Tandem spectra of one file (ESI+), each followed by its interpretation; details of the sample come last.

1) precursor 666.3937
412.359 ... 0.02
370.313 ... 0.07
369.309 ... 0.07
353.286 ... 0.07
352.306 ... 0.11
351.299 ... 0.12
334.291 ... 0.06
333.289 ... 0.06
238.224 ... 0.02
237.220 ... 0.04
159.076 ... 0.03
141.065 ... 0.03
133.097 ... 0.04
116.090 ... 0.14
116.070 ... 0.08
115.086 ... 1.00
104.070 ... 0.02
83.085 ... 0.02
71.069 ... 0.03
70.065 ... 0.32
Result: Small ions: 116.070 C5H10NO2+, 115.086 C5H11N2O+, 70.065 C4H8N+. No confident formula. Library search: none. Eluted at 1381 s.

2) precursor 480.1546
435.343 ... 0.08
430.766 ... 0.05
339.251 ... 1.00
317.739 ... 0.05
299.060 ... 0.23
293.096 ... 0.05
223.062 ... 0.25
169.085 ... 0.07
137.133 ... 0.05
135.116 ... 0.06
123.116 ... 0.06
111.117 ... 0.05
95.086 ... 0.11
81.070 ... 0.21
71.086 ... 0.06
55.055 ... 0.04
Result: Small ions: 137.133 C10H17+, 135.116 C10H15+, 123.116 C9H15+, 95.086 C7H11+, 81.070 C6H9+, 71.086 C5H11+. No confident formula. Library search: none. Eluted at 1382 s.

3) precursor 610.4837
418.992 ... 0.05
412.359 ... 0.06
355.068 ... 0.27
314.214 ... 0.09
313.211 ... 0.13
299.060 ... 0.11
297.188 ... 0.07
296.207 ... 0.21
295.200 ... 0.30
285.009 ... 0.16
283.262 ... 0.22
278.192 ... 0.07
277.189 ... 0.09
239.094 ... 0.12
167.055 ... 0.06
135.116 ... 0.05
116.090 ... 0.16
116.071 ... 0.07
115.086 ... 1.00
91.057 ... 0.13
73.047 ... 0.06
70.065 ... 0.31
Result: Tentative composition C35H65N2O6+. The selected precursor is its M+1 isotope peak. Eluted at 1382 s.

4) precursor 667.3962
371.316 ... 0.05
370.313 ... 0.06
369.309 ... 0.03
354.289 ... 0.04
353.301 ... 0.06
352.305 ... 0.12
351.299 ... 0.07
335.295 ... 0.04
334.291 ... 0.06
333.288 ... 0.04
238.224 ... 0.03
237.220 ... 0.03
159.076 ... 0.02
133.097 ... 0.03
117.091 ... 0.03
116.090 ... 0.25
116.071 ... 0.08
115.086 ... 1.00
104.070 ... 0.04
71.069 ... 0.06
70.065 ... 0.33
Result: Small ions: 116.071 C5H10NO2+, 115.086 C5H11N2O+, 70.065 C4H8N+. No confident formula. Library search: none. Eluted at 1382 s.

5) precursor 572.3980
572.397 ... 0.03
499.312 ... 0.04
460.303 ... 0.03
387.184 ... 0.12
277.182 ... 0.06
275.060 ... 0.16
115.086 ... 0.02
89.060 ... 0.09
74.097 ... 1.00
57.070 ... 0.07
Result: Small ions: 89.060 C4H9O2+, 74.097 C4H12N+, 57.070 C4H9+. Candidate ion formulas, none certain: C27H58NO11+, score 0.28. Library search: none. Eluted at 1383 s.

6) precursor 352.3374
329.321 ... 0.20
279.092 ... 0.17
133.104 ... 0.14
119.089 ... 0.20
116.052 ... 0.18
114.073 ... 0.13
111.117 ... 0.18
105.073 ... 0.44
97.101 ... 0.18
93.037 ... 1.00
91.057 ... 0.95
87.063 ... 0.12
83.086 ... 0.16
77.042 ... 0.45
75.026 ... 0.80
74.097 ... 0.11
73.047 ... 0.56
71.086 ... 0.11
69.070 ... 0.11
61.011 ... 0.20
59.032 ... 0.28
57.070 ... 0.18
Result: Small ions: 111.117 C8H15+, 97.101 C7H13+, 83.086 C6H11+, 74.097 C4H12N+, 71.086 C5H11+, 69.070 C5H9+, 57.070 C4H9+. No confident formula. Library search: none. Eluted at 1383 s.

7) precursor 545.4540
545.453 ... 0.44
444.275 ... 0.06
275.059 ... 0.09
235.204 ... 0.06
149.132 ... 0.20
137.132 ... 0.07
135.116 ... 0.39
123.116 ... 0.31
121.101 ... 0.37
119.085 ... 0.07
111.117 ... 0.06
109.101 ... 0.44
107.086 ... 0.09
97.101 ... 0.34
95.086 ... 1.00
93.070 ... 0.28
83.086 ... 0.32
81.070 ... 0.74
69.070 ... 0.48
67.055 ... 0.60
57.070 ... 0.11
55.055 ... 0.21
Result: Tentative composition C35H61O4+. Eluted at 1383 s.
Annotated peaks: 55.055 C4H7+; 57.070 C4H9+; 67.055 C5H7+; 69.070 C5H9+; 81.070 C6H9+; 83.086 C6H11+; 93.070 C7H9+; 95.086 C7H11+; 97.101 C7H13+; 107.086 C8H11+; 109.101 C8H13+; 111.117 C8H15+; 119.085 C9H11+; 121.101 C9H13+; 123.116 C9H15+; 135.116 C10H15+; 137.132 C10H17+; 149.132 C11H17+; 235.204 C16H27O+; 545.453 C35H61O4+ (precursor)

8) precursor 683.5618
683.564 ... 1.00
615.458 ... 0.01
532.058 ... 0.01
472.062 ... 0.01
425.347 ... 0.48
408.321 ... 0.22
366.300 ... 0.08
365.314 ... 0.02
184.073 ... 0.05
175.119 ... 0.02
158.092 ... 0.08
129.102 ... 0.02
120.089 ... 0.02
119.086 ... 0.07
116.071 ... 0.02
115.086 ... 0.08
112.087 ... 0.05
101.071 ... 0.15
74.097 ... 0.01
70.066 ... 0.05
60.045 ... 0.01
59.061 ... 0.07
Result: Small ions: 119.086 C9H11+, 115.086 C5H11N2O+, 101.071 C4H9N2O+, 70.066 C4H8N+, 59.061 C2H7N2+. No confident formula. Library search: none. Eluted at 1384 s.

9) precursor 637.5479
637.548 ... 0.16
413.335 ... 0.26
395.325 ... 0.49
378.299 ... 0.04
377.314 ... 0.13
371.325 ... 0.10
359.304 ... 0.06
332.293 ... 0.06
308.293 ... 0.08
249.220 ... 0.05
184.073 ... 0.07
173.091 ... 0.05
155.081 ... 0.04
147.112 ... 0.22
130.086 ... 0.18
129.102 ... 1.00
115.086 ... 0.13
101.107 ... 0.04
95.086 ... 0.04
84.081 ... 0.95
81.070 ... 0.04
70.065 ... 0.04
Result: [M+H]+ of C38H72N2O5; a weak lead is CCCCCCCCCC=CCCCCCCCCCC(=O)OC(CCCCC)CCCCCC(=O)NC(CCCN)C(=O)O or something close to it. Eluted at 1385 s.
Annotated peaks: 70.065 C4H8N+; 84.081 C5H10N+; 115.086 C5H11N2O+; 129.102 C6H13N2O+; 130.086 C6H12NO2+; 147.112 C6H15N2O2+; 155.081 C7H11N2O2+; 173.091 C7H13N2O3+; 249.220 C17H29O+; 308.293 C20H38NO+; 332.293 C22H38NO+; 371.325 C21H43N2O3+; 377.314 C23H41N2O2+; 395.325 C23H43N2O3+; 413.335 C23H45N2O4+; 637.548 C38H73N2O5+ (precursor)

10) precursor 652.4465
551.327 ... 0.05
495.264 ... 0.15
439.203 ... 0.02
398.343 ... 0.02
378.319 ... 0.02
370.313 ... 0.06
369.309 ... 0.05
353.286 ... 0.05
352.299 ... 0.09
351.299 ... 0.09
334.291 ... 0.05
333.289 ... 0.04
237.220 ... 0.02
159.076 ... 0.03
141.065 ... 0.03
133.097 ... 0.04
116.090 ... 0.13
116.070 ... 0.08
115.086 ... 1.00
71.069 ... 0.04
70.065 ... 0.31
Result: Small ions: 116.070 C5H10NO2+, 115.086 C5H11N2O+, 70.065 C4H8N+. No confident formula. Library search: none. Eluted at 1385 s.

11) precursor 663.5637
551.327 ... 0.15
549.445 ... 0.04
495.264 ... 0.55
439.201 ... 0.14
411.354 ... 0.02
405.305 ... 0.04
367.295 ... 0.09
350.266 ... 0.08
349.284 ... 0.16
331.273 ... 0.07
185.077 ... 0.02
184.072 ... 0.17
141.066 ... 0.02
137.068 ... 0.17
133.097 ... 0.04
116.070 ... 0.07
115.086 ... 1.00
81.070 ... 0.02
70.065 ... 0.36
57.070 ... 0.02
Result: [M+H]+ of C40H74N2O5; a weak lead is CCCCCCC=CC(CCCCCCC(=O)NC(CCCN)C(=O)O)OC(=O)CCCCCCCC=CCCCCCCCCC or something close to it. Eluted at 1386 s.
Annotated peaks: 70.065 C4H8N+; 115.086 C5H11N2O+; 116.070 C5H10NO2+; 133.097 C5H13N2O2+; 184.072 C9H12O4+•; 331.273 C21H35N2O+; 349.284 C21H37N2O2+; 350.266 C21H36NO3+; 367.295 C21H39N2O3+
Structure candidates for C40H74N2O5 [M+H]+, most likely first: CCCCCCC=CC(CCCCCCC(=O)NC(CCCN)C(=O)O)OC(=O)CCCCCCCC=CCCCCCCCCC 0.41; CCCC=CCC=CCCCCCCCC(=O)OC(CCCCCCCCCC)CCCCCCCC(=O)NC(CCCN)C(=O)O 0.03; CCCCCCC=CCC=CCCCCCCCCCC(=O)OC(CCCCCC)CCCCCCC(=O)NC(CCCN)C(=O)O 0.03; not listed 0.53

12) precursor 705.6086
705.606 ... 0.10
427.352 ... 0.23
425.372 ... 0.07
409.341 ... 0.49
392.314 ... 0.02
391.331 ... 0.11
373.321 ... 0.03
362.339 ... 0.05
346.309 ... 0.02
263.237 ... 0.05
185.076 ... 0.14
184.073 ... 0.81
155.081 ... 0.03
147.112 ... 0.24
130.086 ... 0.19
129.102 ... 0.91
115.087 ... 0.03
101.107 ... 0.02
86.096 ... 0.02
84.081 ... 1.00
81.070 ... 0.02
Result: Small ions: 147.112 C6H15N2O2+, 84.081 C5H10N+. No confident formula. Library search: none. Eluted at 1389 s.

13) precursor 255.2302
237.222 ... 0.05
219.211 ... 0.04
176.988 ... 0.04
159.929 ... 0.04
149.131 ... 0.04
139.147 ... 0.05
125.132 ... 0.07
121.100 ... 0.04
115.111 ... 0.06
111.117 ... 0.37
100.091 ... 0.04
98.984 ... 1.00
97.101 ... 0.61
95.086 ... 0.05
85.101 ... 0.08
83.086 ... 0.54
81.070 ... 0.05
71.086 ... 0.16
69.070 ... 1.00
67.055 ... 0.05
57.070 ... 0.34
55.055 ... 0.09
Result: Ion formula C16H31O2+; adduct and structure open. Class: Fatty Acyls. Eluted at 1392 s.
Annotated peaks: 55.055 C4H7+; 57.070 C4H9+; 67.055 C5H7+; 69.070 C5H9+; 71.086 C5H11+; 81.070 C6H9+; 83.086 C6H11+; 85.101 C6H13+; 95.086 C7H11+; 97.101 C7H13+; 111.117 C8H15+; 115.111 C7H15O+; 121.100 C9H13+; 125.132 C9H17+; 237.222 C16H29O+

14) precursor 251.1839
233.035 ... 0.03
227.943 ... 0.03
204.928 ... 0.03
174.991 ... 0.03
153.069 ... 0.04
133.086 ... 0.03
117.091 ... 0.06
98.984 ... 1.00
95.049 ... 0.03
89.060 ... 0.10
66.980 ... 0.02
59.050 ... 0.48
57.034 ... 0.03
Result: Ion formula C12H27O5+; adduct and structure open. Eluted at 1392 s.

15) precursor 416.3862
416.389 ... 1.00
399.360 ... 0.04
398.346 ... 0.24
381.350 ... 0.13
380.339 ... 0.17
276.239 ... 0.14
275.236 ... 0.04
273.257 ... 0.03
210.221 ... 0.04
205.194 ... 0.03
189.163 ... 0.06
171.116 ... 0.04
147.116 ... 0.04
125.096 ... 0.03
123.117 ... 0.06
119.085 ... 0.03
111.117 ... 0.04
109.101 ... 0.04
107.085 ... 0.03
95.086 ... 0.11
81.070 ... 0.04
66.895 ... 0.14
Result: Tentative composition C28H50NO+. Another ion of the same compound would help confirm this. Eluted at 1393 s.
Annotated peaks: 81.070 C6H9+; 95.086 C7H11+; 107.085 C8H11+; 109.101 C8H13+; 111.117 C8H15+; 119.085 C9H11+; 123.117 C9H15+; 125.096 C8H13O+; 147.116 C11H15+; 171.116 C13H15+; 189.163 C14H21+; 205.194 C15H25+; 210.221 C14H28N+; 273.257 C20H33+; 275.236 C19H31O+; 381.350 C28H45+; 399.360 C28H47O+; 416.389 C28H50NO+ (precursor)

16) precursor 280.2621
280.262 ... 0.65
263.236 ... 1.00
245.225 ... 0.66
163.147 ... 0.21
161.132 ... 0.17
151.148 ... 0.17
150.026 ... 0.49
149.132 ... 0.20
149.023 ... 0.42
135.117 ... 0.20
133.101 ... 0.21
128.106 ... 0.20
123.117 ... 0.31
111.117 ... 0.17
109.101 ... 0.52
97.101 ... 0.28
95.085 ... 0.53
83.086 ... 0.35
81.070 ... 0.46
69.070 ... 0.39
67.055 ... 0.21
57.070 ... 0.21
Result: A weak lead: FA 18:2 amide, C18H33NO, [M+H]+. Eluted at 1395 s.
Annotated peaks: 57.070 C4H9+; 67.055 C5H7+; 69.070 C5H9+; 81.070 C6H9+; 83.086 C6H11+; 95.085 C7H11+; 97.101 C7H13+; 109.101 C8H13+; 111.117 C8H15+; 123.117 C9H15+; 128.106 C7H14NO+; 133.101 C10H13+; 135.117 C10H15+; 149.132 C11H17+; 151.148 C11H19+; 163.147 C12H19+; 245.225 C18H29+; 263.236 C18H31O+; 280.262 C18H34NO+ (precursor)

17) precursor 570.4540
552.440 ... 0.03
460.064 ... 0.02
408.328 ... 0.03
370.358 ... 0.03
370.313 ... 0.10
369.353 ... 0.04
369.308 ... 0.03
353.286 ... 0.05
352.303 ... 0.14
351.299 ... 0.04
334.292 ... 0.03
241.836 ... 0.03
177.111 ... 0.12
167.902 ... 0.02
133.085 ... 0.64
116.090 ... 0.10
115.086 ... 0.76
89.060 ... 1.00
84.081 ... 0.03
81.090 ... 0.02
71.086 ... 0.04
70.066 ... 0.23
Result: Tentative composition C29H64NO9+. Eluted at 1395 s.
Annotated peaks: 71.086 C5H11+; 89.060 C4H9O2+; 133.085 C6H13O3+; 177.111 C8H17O4+

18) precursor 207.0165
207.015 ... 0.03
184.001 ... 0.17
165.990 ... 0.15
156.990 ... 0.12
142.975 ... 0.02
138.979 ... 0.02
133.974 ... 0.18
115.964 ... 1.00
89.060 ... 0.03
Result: Reads as inorganic or metal-containing ion. Eluted at 1395 s.

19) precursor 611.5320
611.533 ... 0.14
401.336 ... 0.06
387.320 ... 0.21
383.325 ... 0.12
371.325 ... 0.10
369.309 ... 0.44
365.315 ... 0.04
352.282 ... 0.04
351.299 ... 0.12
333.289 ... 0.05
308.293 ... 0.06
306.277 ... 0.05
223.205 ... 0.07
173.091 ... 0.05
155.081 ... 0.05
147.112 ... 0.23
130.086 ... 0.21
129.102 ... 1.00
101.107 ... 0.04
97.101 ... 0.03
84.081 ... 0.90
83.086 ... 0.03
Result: [M+H]+ of C36H70N2O5; a weak lead is 5-amino-2-(9-undecanoyloxyicosanoylamino)pentanoic acid, CCCCCCCCCCCC(CCCCCCCC(=O)NC(CCCN)C(=O)O)OC(=O)CCCCCCCCCC or something close to it. Class: Carboxylic acids and derivatives. Eluted at 1398 s.
Annotated peaks: 84.081 C5H10N+; 129.102 C6H13N2O+; 130.086 C6H12NO2+; 147.112 C6H15N2O2+; 155.081 C7H11N2O2+; 173.091 C7H13N2O3+; 223.205 C15H27O+; 306.277 C20H36NO+; 308.293 C20H38NO+; 333.289 C21H37N2O+; 351.299 C21H39N2O2+; 369.309 C21H41N2O3+; 371.325 C21H43N2O3+; 383.325 C22H43N2O3+; 387.320 C21H43N2O4+; 401.336 C22H45N2O4+; 611.533 C36H71N2O5+ (precursor)

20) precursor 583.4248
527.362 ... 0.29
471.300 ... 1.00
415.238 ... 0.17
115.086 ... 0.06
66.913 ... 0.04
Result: Ion C37H60O3P+, likely [M+H]+ of C37H59O3P; structure open. Class: Benzene and substituted derivatives. Eluted at 1398 s.
Annotated peaks: 415.238 C25H36O3P+; 471.300 C29H44O3P+; 527.362 C33H52O3P+
Structure candidates for C37H59O3P [M+H]+, most likely first: CCCCC(CC)COP1Oc2c(cc(C(C)(C)C)cc2C(C)(C)C)Cc2cc(C(C)(C)C)cc(C(C)(C)C)c2O1 0.19; CCCCCCCCOP1Oc2c(cc(C(C)(C)C)cc2C(C)(C)C)Cc2cc(C(C)(C)C)cc(C(C)(C)C)c2O1 0.11; CCCCCCCCOc1c(C(C)(C)C)cc(C(C)(C)C)c2c1Cc1cc(C(C)(C)C)cc(C(C)(C)C)c1OPO2 0.03; not listed 0.67

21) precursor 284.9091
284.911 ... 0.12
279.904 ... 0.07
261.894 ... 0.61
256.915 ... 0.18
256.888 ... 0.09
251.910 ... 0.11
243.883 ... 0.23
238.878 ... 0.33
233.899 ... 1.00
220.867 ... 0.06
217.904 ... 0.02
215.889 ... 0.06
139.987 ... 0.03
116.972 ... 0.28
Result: Reads as inorganic or metal-containing ion. Eluted at 1398 s.

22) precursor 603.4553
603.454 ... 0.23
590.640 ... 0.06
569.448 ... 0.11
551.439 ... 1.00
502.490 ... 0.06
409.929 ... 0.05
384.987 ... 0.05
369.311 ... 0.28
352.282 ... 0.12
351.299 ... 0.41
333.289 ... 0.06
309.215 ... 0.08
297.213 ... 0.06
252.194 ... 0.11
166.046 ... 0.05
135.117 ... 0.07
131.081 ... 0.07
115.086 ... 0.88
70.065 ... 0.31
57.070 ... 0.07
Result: Small ions: 135.117 C10H15+, 131.081 C5H11N2O2+, 115.086 C5H11N2O+, 70.065 C4H8N+, 57.070 C4H9+. No confident formula. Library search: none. Eluted at 1399 s.

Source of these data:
Sample origin: Postechiella marina
Mass spectrometer: Q Exactive Plus
Preparation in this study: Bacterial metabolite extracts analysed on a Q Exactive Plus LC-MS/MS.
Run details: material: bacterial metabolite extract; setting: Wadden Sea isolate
Title: microbeMASST submission MPI Bremen
Accession: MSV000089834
